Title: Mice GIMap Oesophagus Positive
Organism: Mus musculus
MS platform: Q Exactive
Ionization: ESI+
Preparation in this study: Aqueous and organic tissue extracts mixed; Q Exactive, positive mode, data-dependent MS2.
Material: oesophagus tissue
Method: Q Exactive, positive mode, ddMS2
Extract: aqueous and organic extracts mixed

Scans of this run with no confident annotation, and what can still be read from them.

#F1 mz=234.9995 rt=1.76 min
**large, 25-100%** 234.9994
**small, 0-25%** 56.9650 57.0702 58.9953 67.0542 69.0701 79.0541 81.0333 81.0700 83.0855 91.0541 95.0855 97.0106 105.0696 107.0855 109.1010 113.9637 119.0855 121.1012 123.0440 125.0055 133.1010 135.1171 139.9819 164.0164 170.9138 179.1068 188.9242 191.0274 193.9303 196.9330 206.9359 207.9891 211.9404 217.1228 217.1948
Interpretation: Losses from the precursor: HCN to 207.9891. Assigned ions: 191.0274 C9H7N2OS+, 164.0164 C8H6NOS+, 58.9953 C2H3S+. Likely formula C10H6N2OS2 ([M+H]+, ion C10H7N2OS2+).

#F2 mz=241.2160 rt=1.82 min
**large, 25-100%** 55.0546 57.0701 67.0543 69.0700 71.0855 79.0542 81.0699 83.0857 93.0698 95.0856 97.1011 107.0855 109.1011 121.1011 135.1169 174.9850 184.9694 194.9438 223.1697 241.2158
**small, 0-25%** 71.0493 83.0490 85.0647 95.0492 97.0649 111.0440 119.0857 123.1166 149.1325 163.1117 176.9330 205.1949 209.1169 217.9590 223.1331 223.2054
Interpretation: Losses from the precursor: H2O to 223.2054, 2 H2O to 205.1949. Fragments: 95.0856 C7H11+, 81.0699 C6H9+, 69.0700 C5H9+, 67.0543 C5H7+, 57.0701 C4H9+, 55.0546 C4H7+. Likely formula C15H28O2 ([M+H]+, ion C15H29O2+). Confidence 0.78.

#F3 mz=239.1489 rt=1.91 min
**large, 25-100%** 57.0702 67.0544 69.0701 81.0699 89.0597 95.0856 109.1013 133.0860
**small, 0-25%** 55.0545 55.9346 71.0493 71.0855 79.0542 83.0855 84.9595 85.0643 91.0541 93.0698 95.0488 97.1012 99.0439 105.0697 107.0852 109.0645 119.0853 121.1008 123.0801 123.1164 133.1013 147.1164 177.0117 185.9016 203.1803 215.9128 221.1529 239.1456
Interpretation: Main product ions: 95.0856 C7H11+, 89.0597 C4H9O2+, 81.0699 C6H9+. Best ion formula, uncertain: C10H23O6+. Confidence 0.80.

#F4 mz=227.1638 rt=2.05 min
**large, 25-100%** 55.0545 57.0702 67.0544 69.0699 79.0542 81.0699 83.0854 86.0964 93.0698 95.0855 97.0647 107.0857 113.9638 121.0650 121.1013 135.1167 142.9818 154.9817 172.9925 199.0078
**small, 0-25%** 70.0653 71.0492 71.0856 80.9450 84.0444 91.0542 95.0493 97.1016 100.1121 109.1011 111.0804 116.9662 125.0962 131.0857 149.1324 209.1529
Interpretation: Losses from the precursor: H2O to 209.1529. Low-mass fragments fit 95.0855 C7H11+, 93.0698 C7H9+, 81.0699 C6H9+, 69.0699 C5H9+, 67.0544 C5H7+.

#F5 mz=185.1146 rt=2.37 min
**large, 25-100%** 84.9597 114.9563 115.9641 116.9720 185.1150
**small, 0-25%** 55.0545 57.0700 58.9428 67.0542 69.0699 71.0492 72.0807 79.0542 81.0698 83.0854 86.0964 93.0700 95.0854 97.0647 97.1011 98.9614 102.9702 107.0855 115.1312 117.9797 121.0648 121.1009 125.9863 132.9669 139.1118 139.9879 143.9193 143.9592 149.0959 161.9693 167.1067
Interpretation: Likely inorganic or metal-containing ion. A better scan would help confirm this. Confidence 0.78.

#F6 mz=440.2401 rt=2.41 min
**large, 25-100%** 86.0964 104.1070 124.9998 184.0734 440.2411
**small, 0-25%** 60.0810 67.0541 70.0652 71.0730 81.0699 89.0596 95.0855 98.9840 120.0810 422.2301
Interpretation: Main product ions: 184.0734 C5H15NO4P+, 104.1070 C5H14NO+. A weak lead: PC 11:0, C19H38NO8P, [M+H]+. Confidence 0.95.

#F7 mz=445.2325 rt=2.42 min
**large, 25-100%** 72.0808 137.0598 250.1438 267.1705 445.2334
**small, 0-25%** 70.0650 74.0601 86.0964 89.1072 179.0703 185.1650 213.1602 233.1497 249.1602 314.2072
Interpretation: Main product ions: 267.1705 C14H23N2O3+, 250.1438 C14H20NO3+, 179.0703 C10H11O3+, 137.0598 C8H9O2+, 86.0964 C5H12N+, 72.0808 C4H10N+. [M+H]+ of C24H32N2O6; best candidate, uncertain: JBIR-94, COc1cc(CCC(=O)NCCCCNC(=O)CCc2ccc(O)c(OC)c2)ccc1O. Class: Phenols. Confidence 0.68.
Candidates for C24H32N2O6 [M+H]+, with the chance of each: JBIR-94, COc1cc(CCC(=O)NCCCCNC(=O)CCc2ccc(O)c(OC)c2)ccc1O (0.68); something else (0.32)

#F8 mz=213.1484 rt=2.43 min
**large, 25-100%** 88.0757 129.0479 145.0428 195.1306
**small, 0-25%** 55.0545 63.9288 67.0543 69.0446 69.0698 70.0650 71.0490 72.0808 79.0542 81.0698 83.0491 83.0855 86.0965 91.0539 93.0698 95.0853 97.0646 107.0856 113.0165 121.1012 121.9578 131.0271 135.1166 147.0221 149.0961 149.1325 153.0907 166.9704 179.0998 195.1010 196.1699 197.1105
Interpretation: Low-mass fragments fit 107.0856 C8H11+, 83.0855 C6H11+, 81.0698 C6H9+, 69.0698 C5H9+, 67.0543 C5H7+.

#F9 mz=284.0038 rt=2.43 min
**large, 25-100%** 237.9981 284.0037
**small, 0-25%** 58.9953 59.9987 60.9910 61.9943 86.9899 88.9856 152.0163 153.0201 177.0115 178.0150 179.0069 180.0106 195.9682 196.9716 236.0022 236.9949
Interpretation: Losses from the precursor: CH2O2 to 237.9981. Formula candidates: C11H10NO4S2+ 0.16.

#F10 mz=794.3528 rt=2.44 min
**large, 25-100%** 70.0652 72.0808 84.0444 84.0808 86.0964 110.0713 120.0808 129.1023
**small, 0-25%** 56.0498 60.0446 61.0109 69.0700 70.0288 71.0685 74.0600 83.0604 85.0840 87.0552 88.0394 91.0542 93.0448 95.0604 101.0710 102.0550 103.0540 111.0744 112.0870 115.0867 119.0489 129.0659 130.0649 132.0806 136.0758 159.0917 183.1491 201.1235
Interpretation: Low-mass fragments fit 110.0713 C5H8N3+, 86.0964 C5H12N+, 84.0808 C5H10N+, 72.0808 C4H10N+, 70.0652 C4H8N+. Possible markers: 110.0713 (histidine immonium), 86.0964 (leucine or isoleucine immonium), 84.0808 (lysine or pipecolate immonium).

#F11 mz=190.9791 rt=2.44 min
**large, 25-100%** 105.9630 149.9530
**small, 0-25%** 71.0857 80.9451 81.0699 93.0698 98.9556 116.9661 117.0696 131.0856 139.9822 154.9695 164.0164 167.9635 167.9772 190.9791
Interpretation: Likely inorganic or metal-containing ion. Confidence 0.80.

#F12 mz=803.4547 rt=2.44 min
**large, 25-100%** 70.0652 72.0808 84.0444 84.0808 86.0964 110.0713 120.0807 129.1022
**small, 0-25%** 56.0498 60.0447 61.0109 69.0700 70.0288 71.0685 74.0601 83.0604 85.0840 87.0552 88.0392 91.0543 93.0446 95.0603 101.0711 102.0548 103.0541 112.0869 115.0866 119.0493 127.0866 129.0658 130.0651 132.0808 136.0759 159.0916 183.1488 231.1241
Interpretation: Low-mass fragments fit 110.0713 C5H8N3+, 86.0964 C5H12N+, 84.0808 C5H10N+, 72.0808 C4H10N+, 70.0652 C4H8N+. Possible markers: 110.0713 (histidine immonium), 86.0964 (leucine or isoleucine immonium), 84.0808 (lysine or pipecolate immonium).

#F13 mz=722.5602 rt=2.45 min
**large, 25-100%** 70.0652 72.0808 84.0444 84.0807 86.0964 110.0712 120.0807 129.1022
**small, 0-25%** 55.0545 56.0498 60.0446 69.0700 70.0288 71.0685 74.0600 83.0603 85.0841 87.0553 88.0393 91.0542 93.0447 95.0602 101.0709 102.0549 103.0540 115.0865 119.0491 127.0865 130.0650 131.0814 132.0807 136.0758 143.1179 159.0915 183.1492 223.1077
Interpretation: Low-mass fragments fit 110.0712 C5H8N3+, 86.0964 C5H12N+, 84.0807 C5H10N+, 84.0444 C4H6NO+, 70.0652 C4H8N+. Possible markers: 110.0712 (histidine immonium), 86.0964 (leucine or isoleucine immonium), 84.0807 (lysine or pipecolate immonium).

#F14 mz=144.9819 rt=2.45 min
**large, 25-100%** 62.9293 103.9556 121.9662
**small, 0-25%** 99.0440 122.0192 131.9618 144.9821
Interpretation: Likely inorganic or metal-containing ion. Confidence 0.80.

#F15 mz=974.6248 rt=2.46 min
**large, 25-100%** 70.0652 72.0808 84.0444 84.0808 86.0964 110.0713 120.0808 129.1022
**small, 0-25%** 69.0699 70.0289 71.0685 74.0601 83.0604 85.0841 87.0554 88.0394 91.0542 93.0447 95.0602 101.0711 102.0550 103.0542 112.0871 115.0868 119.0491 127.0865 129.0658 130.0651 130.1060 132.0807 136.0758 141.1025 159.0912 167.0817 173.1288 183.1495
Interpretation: Low-mass fragments fit 129.1022 C6H13N2O+, 110.0713 C5H8N3+, 86.0964 C5H12N+, 84.0808 C5H10N+, 70.0652 C4H8N+. Possible markers: 110.0713 (histidine immonium), 86.0964 (leucine or isoleucine immonium), 84.0808 (lysine or pipecolate immonium).

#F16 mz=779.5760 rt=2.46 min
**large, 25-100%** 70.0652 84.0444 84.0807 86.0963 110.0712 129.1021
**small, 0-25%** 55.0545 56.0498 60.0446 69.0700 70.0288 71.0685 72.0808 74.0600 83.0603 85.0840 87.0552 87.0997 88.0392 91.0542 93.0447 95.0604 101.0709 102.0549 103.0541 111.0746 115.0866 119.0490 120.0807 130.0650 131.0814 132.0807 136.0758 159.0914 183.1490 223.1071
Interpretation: Low-mass fragments fit 129.1021 C6H13N2O+, 110.0712 C5H8N3+, 86.0963 C5H12N+, 84.0807 C5H10N+, 70.0652 C4H8N+. Possible markers: 110.0712 (histidine immonium), 86.0963 (leucine or isoleucine immonium), 84.0807 (lysine or pipecolate immonium).
